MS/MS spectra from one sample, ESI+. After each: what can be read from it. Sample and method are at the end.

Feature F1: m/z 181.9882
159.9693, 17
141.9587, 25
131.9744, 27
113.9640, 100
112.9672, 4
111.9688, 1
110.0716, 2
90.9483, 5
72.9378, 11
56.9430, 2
Likely inorganic or metal-containing ion. Confidence 0.80. tR 0.2 min.

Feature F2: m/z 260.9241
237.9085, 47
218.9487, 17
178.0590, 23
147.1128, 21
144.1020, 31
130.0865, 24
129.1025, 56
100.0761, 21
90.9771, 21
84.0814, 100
No annotation. tR 0.2 min.

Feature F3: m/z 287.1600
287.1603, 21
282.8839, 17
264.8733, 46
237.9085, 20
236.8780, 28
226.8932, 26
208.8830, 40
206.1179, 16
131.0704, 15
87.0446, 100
By mass alone: 131.0704 C6H11O3+, 87.0446 C4H7O2+. tR 1.4 min.

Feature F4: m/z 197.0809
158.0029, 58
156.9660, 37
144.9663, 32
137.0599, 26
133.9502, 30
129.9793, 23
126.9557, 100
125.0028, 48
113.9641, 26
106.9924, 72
Ion formula probably C10H13O4+. The call may need more than this one scan. Much of the strong signal is not assigned to this ion. tR 2.8 min.

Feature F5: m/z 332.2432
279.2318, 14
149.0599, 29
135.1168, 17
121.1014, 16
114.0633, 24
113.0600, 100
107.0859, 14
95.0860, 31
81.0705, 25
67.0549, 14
Ion formula probably C17H34NO5+. Confidence 0.79. tR 4.3 min.
Annotated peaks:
m/z 67.0549 C5H7+
m/z 81.0705 C6H9+
m/z 95.0860 C7H11+
m/z 107.0859 C8H11+
m/z 113.0600 C6H9O2+
m/z 121.1014 C9H13+
m/z 135.1168 C10H15+
m/z 149.0599 C9H9O2+

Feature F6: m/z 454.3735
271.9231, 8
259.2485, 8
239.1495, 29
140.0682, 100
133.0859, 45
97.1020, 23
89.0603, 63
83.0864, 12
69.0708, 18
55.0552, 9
By mass alone: 133.0859 C6H13O3+, 89.0603 C4H9O2+. tR 4.7 min.

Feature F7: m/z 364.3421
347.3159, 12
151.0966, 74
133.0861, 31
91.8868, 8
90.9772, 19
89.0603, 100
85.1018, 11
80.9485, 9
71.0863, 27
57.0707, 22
Tentatively 2-[2-(2-tetradecoxyethoxy)ethoxy]ethanol, CCCCCCCCCCCCCCOCCOCCOCCO or a related isomer (C20H42O4, [M+NH4]+). Likely class: Organooxygen compounds. Confidence 0.68. tR 6.8 min.
Ranked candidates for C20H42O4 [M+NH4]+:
2-[2-(2-tetradecoxyethoxy)ethoxy]ethanol, CCCCCCCCCCCCCCOCCOCCOCCO 0.68
other 0.32
Annotated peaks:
m/z 57.0707 C4H9+
m/z 71.0863 C5H11+
m/z 85.1018 C6H13+
m/z 151.0966 C6H15O4+
m/z 347.3159 C20H43O4+

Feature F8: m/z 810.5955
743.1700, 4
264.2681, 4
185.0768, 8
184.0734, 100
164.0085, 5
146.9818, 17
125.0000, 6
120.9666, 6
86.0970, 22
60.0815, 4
Ion formula probably C44H86NNaO8P+. Another ion of the same compound would help confirm this. Confidence 0.61. tR 7.1 min.
Annotated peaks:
m/z 86.0970 C5H12N+
m/z 146.9818 C2H5NaO4P+
m/z 164.0085 C2H8NNaO4P+

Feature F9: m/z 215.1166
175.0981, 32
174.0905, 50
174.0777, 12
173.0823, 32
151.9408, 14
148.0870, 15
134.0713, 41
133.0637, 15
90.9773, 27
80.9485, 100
By mass alone: 174.0777 C8H8N5+, 173.0823 C9H9N4+, 148.0870 C8H10N3+. tR 7.5 min.

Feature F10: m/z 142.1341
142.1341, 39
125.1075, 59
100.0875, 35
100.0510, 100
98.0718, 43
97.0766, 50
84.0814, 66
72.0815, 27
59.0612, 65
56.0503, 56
Composition C7H16N3+; not identified further. Confidence 0.96. tR 7.7 min.
Annotated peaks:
m/z 56.0503 C3H6N+
m/z 59.0612 C2H7N2+
m/z 72.0815 C4H10N+
m/z 84.0814 C5H10N+
m/z 97.0766 C5H9N2+
m/z 98.0718 C4H8N3+
m/z 100.0875 C4H10N3+
m/z 125.1075 C7H13N2+
m/z 142.1341 C7H16N3+ (precursor)

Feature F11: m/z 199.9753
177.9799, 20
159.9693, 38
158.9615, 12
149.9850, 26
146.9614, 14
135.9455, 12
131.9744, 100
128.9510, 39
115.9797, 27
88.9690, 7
Likely inorganic or metal-containing ion. Confidence 0.80. tR 8.4 min.

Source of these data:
Organism: Homo sapiens
Mass spectrometer: Q Exactive
Study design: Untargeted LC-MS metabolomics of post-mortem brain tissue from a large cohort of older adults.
Sample: material: brain tissue
Title: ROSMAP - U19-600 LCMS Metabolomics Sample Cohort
